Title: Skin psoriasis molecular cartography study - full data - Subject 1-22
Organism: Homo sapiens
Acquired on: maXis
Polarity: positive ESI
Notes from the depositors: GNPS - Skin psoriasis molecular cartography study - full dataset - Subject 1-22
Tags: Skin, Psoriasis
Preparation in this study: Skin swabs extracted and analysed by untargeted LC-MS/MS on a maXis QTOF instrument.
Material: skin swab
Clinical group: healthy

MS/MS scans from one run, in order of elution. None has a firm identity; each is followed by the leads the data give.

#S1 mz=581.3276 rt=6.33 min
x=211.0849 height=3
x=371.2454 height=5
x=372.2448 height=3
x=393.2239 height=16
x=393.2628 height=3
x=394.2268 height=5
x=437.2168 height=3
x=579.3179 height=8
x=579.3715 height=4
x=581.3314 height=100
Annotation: Best ion formula, uncertain: C29H50NaO10+. Another ion of the same compound would help confirm this.

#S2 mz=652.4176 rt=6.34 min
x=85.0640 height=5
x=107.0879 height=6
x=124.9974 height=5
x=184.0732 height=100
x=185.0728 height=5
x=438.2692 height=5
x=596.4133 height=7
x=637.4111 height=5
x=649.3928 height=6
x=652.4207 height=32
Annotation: A weak lead: PS 26:0, C32H62NO10P, [M+H]+. (p = 0.58).
Assigned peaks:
- 85.0640 C5H9O+
- 184.0732 C5H15NO4P+
- 652.4207 precursor

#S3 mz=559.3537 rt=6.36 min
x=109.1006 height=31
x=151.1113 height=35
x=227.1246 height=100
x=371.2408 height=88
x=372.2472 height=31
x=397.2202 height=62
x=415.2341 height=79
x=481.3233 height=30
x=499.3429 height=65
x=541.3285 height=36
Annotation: By mass alone: 109.1006 C8H13+.
